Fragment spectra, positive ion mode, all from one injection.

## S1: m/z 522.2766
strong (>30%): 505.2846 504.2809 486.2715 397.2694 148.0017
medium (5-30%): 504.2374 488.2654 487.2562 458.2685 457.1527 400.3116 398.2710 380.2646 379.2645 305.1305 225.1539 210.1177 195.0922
Tentative composition C26H45NNaO6S+. This scan alone may not settle the call. Confidence 0.73. It comes off at 4.5 min.
Candidates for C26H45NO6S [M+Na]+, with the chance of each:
- 0.18 Taurodeoxycholic acid, CC(CCC(=O)NCCS(=O)(=O)O)C1CCC2C3CCC4CC(O)CCC4(C)C3CC(O)C12C
- 0.82 not listed
Assigned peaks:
- 210.1177 C8H20NO3S+
- 380.2646 C22H38NO2S+ (loss of C4H7NaO4)
- 397.2694 C24H38NaO3+ (loss of C2H7NO3S)
- 458.2685 C25H41NNaO3S+ (loss of CH2O2 + H2O)
- 504.2809 C26H43NNaO5S+ (loss of H2O)

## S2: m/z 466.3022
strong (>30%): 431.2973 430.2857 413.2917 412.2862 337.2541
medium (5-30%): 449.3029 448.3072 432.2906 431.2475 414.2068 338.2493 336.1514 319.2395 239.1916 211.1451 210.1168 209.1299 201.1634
Ranked ion formulas (unconfirmed): C28H40N3O3+ (69% of fragment height). Mass differences fit 2 H2O to 430.2857. It comes off at 4.4 min.

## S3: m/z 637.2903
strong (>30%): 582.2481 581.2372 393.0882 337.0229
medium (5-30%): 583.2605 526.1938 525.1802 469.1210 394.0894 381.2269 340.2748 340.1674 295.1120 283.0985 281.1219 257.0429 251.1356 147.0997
Mass differences fit 3 H2O to 583.2605, C4H8 to 581.2372. It comes off at 7.4 min.

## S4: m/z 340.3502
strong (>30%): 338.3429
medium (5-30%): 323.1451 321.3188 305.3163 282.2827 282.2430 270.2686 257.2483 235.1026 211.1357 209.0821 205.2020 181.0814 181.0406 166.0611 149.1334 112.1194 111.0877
Mass differences fit H2O + NH3 to 305.3163. It comes off at 8.8 min.

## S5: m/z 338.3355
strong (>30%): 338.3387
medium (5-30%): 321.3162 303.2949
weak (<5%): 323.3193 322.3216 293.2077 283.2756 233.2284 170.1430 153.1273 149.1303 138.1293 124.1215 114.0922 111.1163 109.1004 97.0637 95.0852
Low-mass fragments fit 138.1293 C9H16N+, 111.1163 C8H15+. It comes off at 8.3 min.

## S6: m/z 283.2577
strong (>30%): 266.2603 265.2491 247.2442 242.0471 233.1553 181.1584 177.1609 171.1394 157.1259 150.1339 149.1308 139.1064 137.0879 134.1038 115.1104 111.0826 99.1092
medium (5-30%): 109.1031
Mass differences fit H2O to 265.2491. It comes off at 7.6 min.

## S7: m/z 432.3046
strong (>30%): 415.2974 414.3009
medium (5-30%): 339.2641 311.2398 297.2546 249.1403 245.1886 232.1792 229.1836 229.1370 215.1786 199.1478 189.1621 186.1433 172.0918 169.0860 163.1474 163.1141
Tentative composition C26H42NO4+. It comes off at 4.9 min.

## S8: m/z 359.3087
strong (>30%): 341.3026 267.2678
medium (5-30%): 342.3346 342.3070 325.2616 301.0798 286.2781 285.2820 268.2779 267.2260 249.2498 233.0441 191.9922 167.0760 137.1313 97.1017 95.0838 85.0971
Mass differences fit H2O to 341.3026. Low-mass fragments fit 97.1017 C7H13+. It comes off at 7.7 min.

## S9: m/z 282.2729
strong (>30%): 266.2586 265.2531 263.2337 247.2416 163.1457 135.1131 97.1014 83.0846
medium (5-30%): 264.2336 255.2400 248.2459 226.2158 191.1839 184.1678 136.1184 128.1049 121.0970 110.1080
No confident match or formula. It comes off at 7.2 min.

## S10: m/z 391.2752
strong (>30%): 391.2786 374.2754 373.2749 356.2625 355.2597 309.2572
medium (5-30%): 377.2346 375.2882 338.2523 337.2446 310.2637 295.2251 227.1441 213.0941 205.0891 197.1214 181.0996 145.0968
Mass differences fit 2 H2O to 355.2597, 3 H2O to 337.2446. It comes off at 5.2 min.

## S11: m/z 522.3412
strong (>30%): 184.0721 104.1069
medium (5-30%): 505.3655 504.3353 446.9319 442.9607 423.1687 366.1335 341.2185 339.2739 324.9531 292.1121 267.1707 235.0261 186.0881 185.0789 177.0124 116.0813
Mass differences fit H2O to 504.3353. Low-mass fragments fit 104.1069 C5H14NO+. It comes off at 6.1 min.

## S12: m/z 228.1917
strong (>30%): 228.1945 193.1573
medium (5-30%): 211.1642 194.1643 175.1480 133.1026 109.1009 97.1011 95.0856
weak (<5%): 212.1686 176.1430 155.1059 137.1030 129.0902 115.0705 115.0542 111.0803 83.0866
Ion formula C13H26NO2+; adduct and structure open. This scan alone may not settle the call. Confidence 0.92. It comes off at 4.6 min.
Assigned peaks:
- 83.0866 C6H11+ (loss of C7H15NO2)
- 95.0856 C7H11+ (loss of C6H15NO2)
- 97.1011 C7H13+ (loss of C6H13NO2)
- 109.1009 C8H13+ (loss of C5H13NO2)
- 111.0803 C7H11O+ (loss of C6H15NO)
- 129.0902 C7H13O2+ (loss of C6H13N)
- 133.1026 C10H13+ (loss of C3H13NO2)
- 155.1059 C9H15O2+ (loss of C4H11N)
- 175.1480 C13H19+ (loss of 2 H2O + NH3)
- 176.1430 C12H18N+ (loss of CH8O2)
- 193.1573 C13H21O+ (loss of H2O + NH3)
- 228.1945 C13H26NO2+ precursor

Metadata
Acquired on: maXis
Sample metadata: run type: blank
Dataset: Staphylococcus aureus SA113 - Mice atopic dermatitis experiments
Tags: atopic dermatitis, Staphylococcus aureus
